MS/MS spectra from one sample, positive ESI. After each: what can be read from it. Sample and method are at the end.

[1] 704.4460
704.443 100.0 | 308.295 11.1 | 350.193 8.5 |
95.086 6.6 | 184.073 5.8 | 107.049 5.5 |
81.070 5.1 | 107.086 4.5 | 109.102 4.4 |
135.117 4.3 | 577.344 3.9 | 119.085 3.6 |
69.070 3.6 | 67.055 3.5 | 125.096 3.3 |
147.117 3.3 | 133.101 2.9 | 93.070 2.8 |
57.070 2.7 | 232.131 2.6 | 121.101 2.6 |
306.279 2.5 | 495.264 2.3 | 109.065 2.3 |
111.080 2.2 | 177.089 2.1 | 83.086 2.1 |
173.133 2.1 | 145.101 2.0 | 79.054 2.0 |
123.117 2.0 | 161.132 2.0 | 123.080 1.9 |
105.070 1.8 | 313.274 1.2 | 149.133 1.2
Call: Tentative formulas, best first: C36H63N3NaO9+, score 0.53. If right, neutral C36H63N3O9, [M+Na]+. Assuming C36H63N3NaO9+: main product ions: 577.344 C29H50N2NaO8+, 313.274 C19H37O3+, 308.295 C20H38NO+, 306.279 C20H36NO+, 232.131 C12H19NNaO2+, 184.073 C10H11NNaO+, 177.089 C9H14NaO2+, 173.133 C13H17+, 161.132 C12H17+, 149.133 C11H17+, 145.101 C11H13+, 125.096 C8H13O+, 123.117 C9H15+, 123.080 C8H11O+, 119.085 C9H11+, 111.080 C7H11O+, 109.102 C8H13+, 109.065 C7H9O+, 107.086 C8H11+, 107.049 C7H7O+, 105.070 C8H9+, 95.086 C7H11+, 93.070 C7H9+, 83.086 C6H11+, 81.070 C6H9+, 79.054 C6H7+, 69.070 C5H9+, 67.055 C5H7+, 57.070 C4H9+. Retention time: 556 s.

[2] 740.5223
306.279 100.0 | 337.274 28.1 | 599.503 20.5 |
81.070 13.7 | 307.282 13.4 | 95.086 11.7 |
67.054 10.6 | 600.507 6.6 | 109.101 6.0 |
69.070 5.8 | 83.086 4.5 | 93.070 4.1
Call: C41H75NO8P+; most likely C41H74NO8P as [M+H]+. No structure assigned. Retention time: 562 s.
Candidates for C41H74NO8P [M+H]+, with the chance of each: LNAPE 18:2/N-18:2, CCCCCC=CCC=CCCCCCCCC(=O)NCCOP(=O)(O)OCC(O)COC(=O)CCCCCCCC=CCC=CCCCCC, p=0.30 | not listed, p=0.70
Peak assignments: 67.054 = C5H7+ | 69.070 = C5H9+ | 81.070 = C6H9+ | 83.086 = C6H11+ | 93.070 = C7H9+ | 95.086 = C7H11+ | 109.101 = C8H13+ | 306.279 = C20H36NO+ | 337.274 = C21H37O3+ | 599.503 = C39H67O4+

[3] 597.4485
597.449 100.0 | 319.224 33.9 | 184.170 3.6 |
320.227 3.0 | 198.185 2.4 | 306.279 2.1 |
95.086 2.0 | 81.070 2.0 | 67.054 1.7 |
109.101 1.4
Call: Tentative composition C36H62NaO5+. Retention time: 555 s.
Candidates for C36H62O5 [M+Na]+, with the chance of each: CCC=CCC=CCC(O)CCCCCCCCC(=O)OC(CC=CCC=CCC)CCCCCCCCC(=O)O, p=0.09 | CCCCCC1OC1CC=CCCCCCCCC(=O)OC(=O)CCCCCCCC=CCC1OC1CCCCC (in silico), p=0.07 | CCC=CCCC(O)CC=CCCCCCCCC(=O)OC(CC=CCCCCCCCC(=O)O)CCC=CCC, p=0.03 | not listed, p=0.81
Peak assignments: 67.054 = C5H7+ | 81.070 = C6H9+ | 95.086 = C7H11+ | 109.101 = C8H13+ | 319.224 = C18H32NaO3+ | 597.449 = C36H62NaO5+ (precursor)

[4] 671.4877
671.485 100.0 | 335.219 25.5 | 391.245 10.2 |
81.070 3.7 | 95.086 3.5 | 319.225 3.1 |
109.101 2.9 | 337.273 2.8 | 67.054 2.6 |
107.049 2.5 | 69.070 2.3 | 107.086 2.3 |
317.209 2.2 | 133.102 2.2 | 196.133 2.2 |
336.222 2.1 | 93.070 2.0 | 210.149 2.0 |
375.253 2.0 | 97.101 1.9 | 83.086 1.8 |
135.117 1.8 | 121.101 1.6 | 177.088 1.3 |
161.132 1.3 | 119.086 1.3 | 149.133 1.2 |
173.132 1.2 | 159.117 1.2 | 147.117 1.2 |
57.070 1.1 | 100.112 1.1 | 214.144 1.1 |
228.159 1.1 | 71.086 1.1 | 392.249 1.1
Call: Tentative composition C39H68NaO7+. Retention time: 558 s.
Peak assignments: 57.070 = C4H9+ | 67.054 = C5H7+ | 69.070 = C5H9+ | 71.086 = C5H11+ | 81.070 = C6H9+ | 83.086 = C6H11+ | 93.070 = C7H9+ | 95.086 = C7H11+ | 97.101 = C7H13+ | 107.049 = C7H7O+ | 107.086 = C8H11+ | 109.101 = C8H13+ | 119.086 = C9H11+ | 149.133 = C11H17+ | 159.117 = C12H15+ | 161.132 = C12H17+ | 173.132 = C13H17+ | 177.088 = C9H14NaO2+ | 317.209 = C18H30NaO3+ | 319.225 = C18H32NaO3+ | 335.219 = C18H32NaO4+ | 337.273 = C21H37O3+ | 375.253 = C23H35O4+ | 391.245 = C21H36NaO5+ | 671.485 = C39H68NaO7+ (precursor)

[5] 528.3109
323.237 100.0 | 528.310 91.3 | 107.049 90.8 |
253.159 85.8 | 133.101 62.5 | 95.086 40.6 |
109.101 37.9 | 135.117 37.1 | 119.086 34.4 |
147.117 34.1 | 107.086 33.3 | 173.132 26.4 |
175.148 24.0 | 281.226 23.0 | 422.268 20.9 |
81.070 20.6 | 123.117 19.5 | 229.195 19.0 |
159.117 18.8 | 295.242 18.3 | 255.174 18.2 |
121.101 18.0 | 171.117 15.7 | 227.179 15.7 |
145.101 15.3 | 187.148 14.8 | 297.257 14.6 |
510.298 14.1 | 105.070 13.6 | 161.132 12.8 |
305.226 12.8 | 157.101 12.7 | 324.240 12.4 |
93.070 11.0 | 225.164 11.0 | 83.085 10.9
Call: C34H42NO4+; most likely C34H41NO4 as [M+H]+. No structure assigned. Retention time: 563 s.
Candidates for C34H41NO4 [M+H]+, with the chance of each: CC1=CC2(C)C(=C(C)C3C4CC(C)CC(C)C4C4Oc5ccc(cc5)CC5(O)C=C(C(=O)C2C43)C(O)=N5)C1C, p=0.16 | Phomapyrrolidone B, CC1=CC2(C)C(=C(C)C3C4CC(C)CC(C)C4C4Oc5ccc(cc5)CC5C(O)=NC(=O)C5C(=O)C2C43)C1C, p=0.08 | C=CC(C)=CC1(C)C=C(C)C2C3CC(C)CC(C)C3C3Oc4ccc(cc4)CC4(O)C=C(C(=O)N4)C(=O)C1C32, p=0.04 | C=CC(C)=CC1(C)C=C(C)C2C3CC(C)CC(C)C3C3Oc4ccc(cc4)CC4C(=O)NC(=O)C4C(=O)C1C32, p=0.03 | not listed, p=0.69
Peak assignments: 81.070 = C6H9+ | 83.085 = C6H11+ | 93.070 = C7H9+ | 95.086 = C7H11+ | 105.070 = C8H9+ | 107.049 = C7H7O+ | 107.086 = C8H11+ | 109.101 = C8H13+ | 119.086 = C9H11+ | 123.117 = C9H15+ | 145.101 = C11H13+ | 157.101 = C12H13+ | 159.117 = C12H15+ | 161.132 = C12H17+ | 171.117 = C13H15+ | 173.132 = C13H17+ | 175.148 = C13H19+ | 187.148 = C14H19+ | 225.164 = C17H21+ | 227.179 = C17H23+ | 229.195 = C17H25+ | 253.159 = C18H21O+ | 255.174 = C18H23O+ | 281.226 = C21H29+ | 295.242 = C22H31+ | 297.257 = C22H33+ | 305.226 = C23H29+ | 323.237 = C23H31O+ | 422.268 = C27H36NO3+ | 528.310 = C34H42NO4+ (precursor)

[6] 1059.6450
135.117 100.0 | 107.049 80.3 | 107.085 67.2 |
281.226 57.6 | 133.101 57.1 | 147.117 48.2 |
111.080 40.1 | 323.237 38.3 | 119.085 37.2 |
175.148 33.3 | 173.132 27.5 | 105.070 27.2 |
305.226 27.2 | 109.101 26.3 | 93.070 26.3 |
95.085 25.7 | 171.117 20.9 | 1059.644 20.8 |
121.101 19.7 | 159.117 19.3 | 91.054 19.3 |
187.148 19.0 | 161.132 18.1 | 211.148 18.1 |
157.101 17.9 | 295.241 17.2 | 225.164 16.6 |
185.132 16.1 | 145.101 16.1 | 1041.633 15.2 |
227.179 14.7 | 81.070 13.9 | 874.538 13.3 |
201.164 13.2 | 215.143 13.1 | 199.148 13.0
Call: Precursor loses H2O to 1041.633. Fragments with one fitting formula: 173.132 C13H17+, 171.117 C13H15+, 161.132 C12H17+, 159.117 C12H15+, 157.101 C12H13+, 145.101 C11H13+, 119.085 C9H11+, 111.080 C7H11O+, 109.101 C8H13+, 107.085 C8H11+, 107.049 C7H7O+, 105.070 C8H9+, 95.085 C7H11+, 93.070 C7H9+, 91.054 C7H7+, 81.070 C6H9+. Retention time: 562 s.

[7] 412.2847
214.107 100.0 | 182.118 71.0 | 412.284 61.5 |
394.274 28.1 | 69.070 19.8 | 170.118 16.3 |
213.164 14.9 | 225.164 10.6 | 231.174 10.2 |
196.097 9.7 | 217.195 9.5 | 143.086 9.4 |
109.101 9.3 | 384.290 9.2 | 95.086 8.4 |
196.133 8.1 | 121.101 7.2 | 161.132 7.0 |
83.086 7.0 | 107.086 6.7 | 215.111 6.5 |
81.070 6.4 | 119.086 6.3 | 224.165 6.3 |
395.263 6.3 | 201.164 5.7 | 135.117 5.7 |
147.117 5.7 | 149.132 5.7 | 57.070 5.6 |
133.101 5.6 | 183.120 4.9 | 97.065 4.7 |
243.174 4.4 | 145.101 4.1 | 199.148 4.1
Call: Ion formula C26H38NO3+; adduct and structure open. Retention time: 564 s.
Peak assignments: 57.070 = C4H9+ | 69.070 = C5H9+ | 81.070 = C6H9+ | 83.086 = C6H11+ | 95.086 = C7H11+ | 97.065 = C6H9O+ | 107.086 = C8H11+ | 109.101 = C8H13+ | 119.086 = C9H11+ | 143.086 = C11H11+ | 145.101 = C11H13+ | 149.132 = C11H17+ | 161.132 = C12H17+ | 170.118 = C9H16NO2+ | 182.118 = C10H16NO2+ | 196.097 = C10H14NO3+ | 196.133 = C11H18NO2+ | 199.148 = C15H19+ | 201.164 = C15H21+ | 213.164 = C16H21+ | 217.195 = C16H25+ | 224.165 = C13H22NO2+ | 225.164 = C17H21+ | 231.174 = C16H23O+ | 243.174 = C17H23O+ | 384.290 = C25H38NO2+ (loss of CO) | 394.274 = C26H36NO2+ (loss of H2O) | 412.284 = C26H38NO3+ (precursor)

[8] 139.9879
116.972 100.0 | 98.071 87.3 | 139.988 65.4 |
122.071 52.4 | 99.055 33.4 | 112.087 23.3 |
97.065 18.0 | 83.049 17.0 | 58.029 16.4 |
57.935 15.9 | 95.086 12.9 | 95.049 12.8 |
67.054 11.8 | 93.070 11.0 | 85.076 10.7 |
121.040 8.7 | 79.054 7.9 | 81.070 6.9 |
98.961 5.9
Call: No confident match or formula. Retention time: 559 s.

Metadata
Organism: Alternaria
MS platform: Q Exactive
Study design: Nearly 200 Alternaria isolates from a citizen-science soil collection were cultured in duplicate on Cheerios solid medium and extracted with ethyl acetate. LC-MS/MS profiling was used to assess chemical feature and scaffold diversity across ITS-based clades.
Extract: ethyl acetate
Method: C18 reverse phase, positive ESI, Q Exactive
Time: 3 weeks
Material: fungal culture extract
Dataset: Chemical and Genetic Fungal Diversity
MassIVE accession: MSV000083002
